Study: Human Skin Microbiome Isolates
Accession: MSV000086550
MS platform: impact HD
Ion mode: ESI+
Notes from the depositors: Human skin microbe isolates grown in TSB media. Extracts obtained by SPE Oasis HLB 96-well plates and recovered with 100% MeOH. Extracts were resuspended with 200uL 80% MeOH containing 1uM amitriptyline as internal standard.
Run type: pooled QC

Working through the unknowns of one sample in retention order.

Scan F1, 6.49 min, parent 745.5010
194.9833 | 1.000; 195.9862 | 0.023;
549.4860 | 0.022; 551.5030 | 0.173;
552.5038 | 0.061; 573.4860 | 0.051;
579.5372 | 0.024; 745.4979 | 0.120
Ion formula probably C38H75NaO10P+.
Fragment ions: m/z 745.4979 precursor; m/z 551.5030 C35H67O4+ (loss of C3H8NaO6P)

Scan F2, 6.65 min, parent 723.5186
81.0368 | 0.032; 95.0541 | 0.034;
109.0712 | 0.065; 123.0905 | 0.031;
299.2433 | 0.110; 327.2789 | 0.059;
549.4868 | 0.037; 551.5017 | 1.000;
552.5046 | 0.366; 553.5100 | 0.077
Ion formula probably C38H76O10P+.
Fragment ions: m/z 551.5017 C35H67O4+ (loss of C3H9O6P)

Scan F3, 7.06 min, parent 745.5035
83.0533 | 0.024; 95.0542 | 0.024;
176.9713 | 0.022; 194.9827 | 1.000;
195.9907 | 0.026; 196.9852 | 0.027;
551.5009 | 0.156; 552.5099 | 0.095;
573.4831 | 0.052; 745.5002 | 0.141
Ion formula probably C40H74O10P+. This spectrum alone may not be enough to confirm it.

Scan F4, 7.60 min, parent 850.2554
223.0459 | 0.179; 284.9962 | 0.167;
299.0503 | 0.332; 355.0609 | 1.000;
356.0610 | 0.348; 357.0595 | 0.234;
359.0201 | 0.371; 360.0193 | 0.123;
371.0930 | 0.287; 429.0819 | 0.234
Ion formula probably C42H44NO18+. Another ion of the same compound would help confirm this.
Fragment ions: m/z 429.0819 C21H17O10+; m/z 360.0193 C12H10NO12+; m/z 357.0595 C18H13O8+; m/z 356.0610 C14H14NO10+; m/z 284.9962 C6H7NO12+•

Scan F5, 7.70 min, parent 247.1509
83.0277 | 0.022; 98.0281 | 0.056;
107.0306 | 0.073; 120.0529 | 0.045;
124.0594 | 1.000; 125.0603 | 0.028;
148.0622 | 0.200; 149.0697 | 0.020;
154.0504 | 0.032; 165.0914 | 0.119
Unknown.

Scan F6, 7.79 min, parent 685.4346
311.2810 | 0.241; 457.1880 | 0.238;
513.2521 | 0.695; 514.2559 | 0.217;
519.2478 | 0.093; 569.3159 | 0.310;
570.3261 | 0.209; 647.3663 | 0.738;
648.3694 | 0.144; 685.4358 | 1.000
Ion formula probably C42H63NaO4P+. Another ion of the same compound would help confirm this.

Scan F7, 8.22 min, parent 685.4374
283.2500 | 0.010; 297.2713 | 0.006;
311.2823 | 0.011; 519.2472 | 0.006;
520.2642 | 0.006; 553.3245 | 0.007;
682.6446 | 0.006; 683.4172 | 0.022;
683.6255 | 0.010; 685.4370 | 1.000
Ion formula C42H63NaO4P+; adduct and structure open. Another ion of the same compound would help confirm this.

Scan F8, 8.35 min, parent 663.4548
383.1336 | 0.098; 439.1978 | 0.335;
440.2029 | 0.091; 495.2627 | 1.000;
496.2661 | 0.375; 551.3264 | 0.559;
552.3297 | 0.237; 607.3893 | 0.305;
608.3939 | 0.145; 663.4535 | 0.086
Ion formula C42H64O4P+; adduct and structure open. This scan alone may not settle the call.

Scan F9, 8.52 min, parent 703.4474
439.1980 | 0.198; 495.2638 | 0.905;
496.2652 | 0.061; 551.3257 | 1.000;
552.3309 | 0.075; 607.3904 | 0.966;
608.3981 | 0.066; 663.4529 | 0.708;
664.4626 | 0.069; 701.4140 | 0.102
Ion formula probably C42H65NaO5P+.
Fragment ions: m/z 551.3257 C32H49NaO4P+ (loss of C10H16O); m/z 495.2638 C28H41NaO4P+

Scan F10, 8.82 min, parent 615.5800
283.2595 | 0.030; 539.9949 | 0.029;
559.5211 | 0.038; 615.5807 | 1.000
Reads as inorganic or metal-containing ion. This scan alone may not settle the call.

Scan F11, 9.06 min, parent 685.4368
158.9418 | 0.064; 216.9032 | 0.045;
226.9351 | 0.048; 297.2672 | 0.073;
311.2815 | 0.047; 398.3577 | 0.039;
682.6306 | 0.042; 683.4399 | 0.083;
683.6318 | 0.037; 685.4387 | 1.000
Ion formula probably C42H63NaO4P+. Another ion of the same compound would help confirm this.

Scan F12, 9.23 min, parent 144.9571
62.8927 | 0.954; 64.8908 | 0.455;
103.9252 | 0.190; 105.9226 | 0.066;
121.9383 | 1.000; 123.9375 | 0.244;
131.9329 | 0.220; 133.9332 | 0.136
Reads as inorganic or metal-containing ion.

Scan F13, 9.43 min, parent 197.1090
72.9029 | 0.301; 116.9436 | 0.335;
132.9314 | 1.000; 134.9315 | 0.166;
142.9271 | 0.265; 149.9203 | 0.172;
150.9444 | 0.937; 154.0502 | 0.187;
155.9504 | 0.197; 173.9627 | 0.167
Reads as inorganic or metal-containing ion.

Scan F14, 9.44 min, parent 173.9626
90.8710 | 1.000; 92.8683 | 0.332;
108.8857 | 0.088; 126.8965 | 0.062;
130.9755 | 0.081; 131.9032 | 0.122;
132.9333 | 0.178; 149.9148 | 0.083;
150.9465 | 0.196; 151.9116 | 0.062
Reads as inorganic or metal-containing ion.

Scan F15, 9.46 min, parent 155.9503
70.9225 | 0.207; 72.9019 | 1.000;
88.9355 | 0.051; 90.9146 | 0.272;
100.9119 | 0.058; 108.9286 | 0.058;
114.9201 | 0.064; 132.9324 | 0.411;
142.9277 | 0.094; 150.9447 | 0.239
Reads as inorganic or metal-containing ion.

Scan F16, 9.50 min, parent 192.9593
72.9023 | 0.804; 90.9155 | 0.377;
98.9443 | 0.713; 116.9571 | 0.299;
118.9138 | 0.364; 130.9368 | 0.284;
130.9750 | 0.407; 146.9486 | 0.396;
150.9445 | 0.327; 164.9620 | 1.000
Reads as inorganic or metal-containing ion.

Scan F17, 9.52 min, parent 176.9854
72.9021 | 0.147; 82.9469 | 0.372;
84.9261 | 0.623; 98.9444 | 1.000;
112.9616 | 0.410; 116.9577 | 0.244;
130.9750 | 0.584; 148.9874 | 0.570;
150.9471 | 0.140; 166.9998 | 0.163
Reads as inorganic or metal-containing ion.

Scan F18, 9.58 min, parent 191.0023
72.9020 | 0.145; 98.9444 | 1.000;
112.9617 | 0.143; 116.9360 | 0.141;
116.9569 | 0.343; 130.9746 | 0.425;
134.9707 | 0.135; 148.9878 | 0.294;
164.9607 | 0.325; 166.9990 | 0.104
Reads as inorganic or metal-containing ion.

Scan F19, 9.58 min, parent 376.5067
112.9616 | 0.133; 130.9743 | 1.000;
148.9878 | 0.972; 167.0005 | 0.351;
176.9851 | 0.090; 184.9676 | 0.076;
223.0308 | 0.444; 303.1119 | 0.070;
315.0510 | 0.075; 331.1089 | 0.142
Reads as inorganic or metal-containing ion. This scan alone may not settle the call.

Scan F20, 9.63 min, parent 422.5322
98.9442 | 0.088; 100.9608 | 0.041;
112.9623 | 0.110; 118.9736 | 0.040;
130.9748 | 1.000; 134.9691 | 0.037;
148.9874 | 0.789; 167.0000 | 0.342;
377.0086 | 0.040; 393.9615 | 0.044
Reads as inorganic or metal-containing ion.

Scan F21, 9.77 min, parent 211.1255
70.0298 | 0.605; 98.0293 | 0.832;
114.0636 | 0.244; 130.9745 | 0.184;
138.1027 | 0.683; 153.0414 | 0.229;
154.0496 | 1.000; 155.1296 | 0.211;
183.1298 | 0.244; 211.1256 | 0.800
Precursor loses CO to 183.1298.

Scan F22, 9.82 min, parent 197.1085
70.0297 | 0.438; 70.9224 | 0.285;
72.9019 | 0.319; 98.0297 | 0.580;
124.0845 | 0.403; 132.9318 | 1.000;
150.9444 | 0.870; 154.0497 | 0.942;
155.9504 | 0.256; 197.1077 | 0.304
No confident match or formula.

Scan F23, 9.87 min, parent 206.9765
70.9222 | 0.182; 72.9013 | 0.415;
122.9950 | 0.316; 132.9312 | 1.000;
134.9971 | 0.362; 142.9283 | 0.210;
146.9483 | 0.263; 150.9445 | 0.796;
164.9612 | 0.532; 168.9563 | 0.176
Reads as inorganic or metal-containing ion.

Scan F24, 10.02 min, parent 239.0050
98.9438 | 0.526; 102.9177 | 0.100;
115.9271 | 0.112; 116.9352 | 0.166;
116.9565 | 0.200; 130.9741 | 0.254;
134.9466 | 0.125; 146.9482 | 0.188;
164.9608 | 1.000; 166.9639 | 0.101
Reads as inorganic or metal-containing ion.
